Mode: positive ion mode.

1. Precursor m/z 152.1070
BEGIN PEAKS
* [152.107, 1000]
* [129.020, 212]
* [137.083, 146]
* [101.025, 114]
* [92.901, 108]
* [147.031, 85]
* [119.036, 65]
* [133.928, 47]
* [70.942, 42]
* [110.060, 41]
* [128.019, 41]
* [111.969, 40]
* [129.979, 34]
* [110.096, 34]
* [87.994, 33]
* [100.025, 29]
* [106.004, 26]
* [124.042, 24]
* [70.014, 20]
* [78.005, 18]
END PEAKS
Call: Ion formula C9H14NO+; adduct and structure open. RT 5.7 min.

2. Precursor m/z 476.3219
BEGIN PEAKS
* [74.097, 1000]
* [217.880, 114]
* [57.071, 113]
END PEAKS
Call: Low-mass fragments fit 74.097 C4H12N+. Formula candidates: C24H46NO8+ (49% of fragment height). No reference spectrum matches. RT 6.0 min.

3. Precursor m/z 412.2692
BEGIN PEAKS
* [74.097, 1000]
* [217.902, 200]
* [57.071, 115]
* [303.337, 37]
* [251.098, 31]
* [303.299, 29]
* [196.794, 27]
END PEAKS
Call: Tentative composition C22H38NO6+. Estimated probability 0.55. RT 7.3 min.
Peak formulas, by exact mass: 74.097 C4H12N+ | 57.071 C4H9+

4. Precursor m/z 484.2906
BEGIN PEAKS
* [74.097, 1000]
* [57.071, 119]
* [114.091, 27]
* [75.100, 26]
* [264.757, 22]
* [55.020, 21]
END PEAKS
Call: Low-mass fragments fit 74.097 C4H12N+. Formula candidates: C25H42NO8+ (51% of fragment height). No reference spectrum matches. RT 7.5 min.

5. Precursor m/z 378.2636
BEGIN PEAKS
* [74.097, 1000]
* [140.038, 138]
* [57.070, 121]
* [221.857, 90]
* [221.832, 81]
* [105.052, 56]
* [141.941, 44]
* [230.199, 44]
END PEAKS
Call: Ion formula C22H36NO4+; adduct and structure open. This scan alone may not settle the call. Estimated probability 0.90. RT 8.2 min.
Peak formulas, by exact mass: 74.097 C4H12N+ | 57.070 C4H9+
Ranked candidates for C22H35NO4 [M+H]+: 4-[11-(butylamino)-11-oxoundecoxy]benzoic acid, CCCCNC(=O)CCCCCCCCCCOc1ccc(C(=O)O)cc1, p=0.31 | none of these, p=0.69

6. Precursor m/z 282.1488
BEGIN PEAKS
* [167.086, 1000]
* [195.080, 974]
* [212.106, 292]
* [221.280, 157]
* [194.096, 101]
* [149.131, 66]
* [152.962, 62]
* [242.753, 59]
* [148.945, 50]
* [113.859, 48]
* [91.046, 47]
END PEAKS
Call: Formula candidates: C18H20NO2+ (43% of fragment height). If right, neutral C18H19NO2, [M+H]+. Under C18H20NO2+: peaks explained: 195.080 C14H11O+, 167.086 C13H11+. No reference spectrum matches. RT 8.5 min.

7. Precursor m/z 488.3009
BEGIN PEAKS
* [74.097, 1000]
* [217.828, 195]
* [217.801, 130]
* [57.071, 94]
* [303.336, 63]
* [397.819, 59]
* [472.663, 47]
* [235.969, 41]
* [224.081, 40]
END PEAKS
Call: Tentative composition C28H42NO6+. This scan alone may not settle the call. Estimated probability 0.80. RT 8.8 min.
Peak formulas, by exact mass: 74.097 C4H12N+ | 57.071 C4H9+

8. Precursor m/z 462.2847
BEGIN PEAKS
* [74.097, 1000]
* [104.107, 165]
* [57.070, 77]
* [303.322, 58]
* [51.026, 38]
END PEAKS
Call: Tentative composition C26H40NO6+. This scan alone may not settle the call. Estimated probability 0.73. RT 9.0 min.
Peak formulas, by exact mass: 104.107 C5H14NO+ | 74.097 C4H12N+ | 57.070 C4H9+

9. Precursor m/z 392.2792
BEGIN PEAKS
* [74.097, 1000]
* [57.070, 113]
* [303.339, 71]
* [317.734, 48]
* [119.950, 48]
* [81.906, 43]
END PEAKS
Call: Tentative composition C23H38NO4+. Estimated probability 0.57. RT 9.2 min.
Peak formulas, by exact mass: 74.097 C4H12N+ | 57.070 C4H9+
Ranked candidates for C23H37NO4 [M+H]+: methyl 4-[11-(butylamino)-11-oxoundecoxy]benzoate, CCCCNC(=O)CCCCCCCCCCOc1ccc(C(=O)OC)cc1, p=0.20 | CCN(CC)C(=O)C1CCC2C3CCC(=O)C(C)(CCC(=O)O)C3CCC12C, p=0.12 | none of these, p=0.68

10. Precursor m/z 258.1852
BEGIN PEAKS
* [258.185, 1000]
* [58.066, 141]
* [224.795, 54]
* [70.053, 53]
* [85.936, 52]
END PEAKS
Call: Tentative composition C17H24NO+. RT 9.4 min.

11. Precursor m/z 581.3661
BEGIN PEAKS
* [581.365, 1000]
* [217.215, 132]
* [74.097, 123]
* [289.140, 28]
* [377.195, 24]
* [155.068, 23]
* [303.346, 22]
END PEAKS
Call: Low-mass fragments fit 74.097 C4H12N+. No formula scored well. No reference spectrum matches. RT 9.6 min.

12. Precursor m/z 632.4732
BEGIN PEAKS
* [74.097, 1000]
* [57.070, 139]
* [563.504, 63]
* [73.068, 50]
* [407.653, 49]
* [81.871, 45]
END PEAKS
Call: Formula candidates: C34H66NO9+ (60% of fragment height). Under C34H66NO9+: main product ions: 74.097 C4H12N+, 57.070 C4H9+. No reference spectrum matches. RT 9.6 min.

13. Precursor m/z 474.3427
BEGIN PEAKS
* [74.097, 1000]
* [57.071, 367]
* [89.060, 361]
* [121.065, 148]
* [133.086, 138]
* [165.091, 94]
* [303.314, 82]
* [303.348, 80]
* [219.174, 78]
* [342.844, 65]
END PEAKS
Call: Low-mass fragments fit 121.065 C8H9O+, 89.060 C4H9O2+, 74.097 C4H12N+. No formula scored well. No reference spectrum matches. RT 9.9 min.

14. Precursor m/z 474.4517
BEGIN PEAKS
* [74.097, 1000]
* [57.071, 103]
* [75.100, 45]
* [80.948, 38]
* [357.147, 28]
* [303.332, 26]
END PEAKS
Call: Formula candidates: C28H60NO4+ (40% of fragment height). Under C28H60NO4+: fragments: 74.097 C4H12N+, 57.071 C4H9+. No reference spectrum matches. RT 11.5 min.

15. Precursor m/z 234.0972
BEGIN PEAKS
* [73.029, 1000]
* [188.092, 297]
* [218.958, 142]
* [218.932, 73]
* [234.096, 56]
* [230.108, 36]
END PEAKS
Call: Likely formula C9H15NO6 ([M+H]+, ion C9H16NO6+). Estimated probability 0.75. RT 12.5 min.
Peak formulas, by exact mass: 234.096 C9H16NO6+ (precursor) | 188.092 C8H14NO4+ (loss of CH2O2) | 73.029 C3H5O2+ (loss of C6H11NO4)

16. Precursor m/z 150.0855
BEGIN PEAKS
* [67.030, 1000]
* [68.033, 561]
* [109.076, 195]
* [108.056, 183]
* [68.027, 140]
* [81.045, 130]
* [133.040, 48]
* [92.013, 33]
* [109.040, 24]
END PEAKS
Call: No formula scored well. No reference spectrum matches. RT 14.8 min.

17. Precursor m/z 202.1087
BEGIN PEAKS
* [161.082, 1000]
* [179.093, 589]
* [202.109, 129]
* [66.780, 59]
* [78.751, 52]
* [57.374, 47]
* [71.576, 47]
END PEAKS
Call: Tentative composition C10H12N5+. Estimated probability 0.86. RT 15.6 min.
Peak formulas, by exact mass: 202.109 C10H12N5+ (precursor) | 161.082 C8H9N4+ (loss of C2H3N)

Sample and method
Source given for the study: environmental samples
Acquired on: Q Exactive
Setting: shipboard incubation experiment
Material: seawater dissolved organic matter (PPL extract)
Method: LC-MS/MS positive mode, Q Exactive
Project: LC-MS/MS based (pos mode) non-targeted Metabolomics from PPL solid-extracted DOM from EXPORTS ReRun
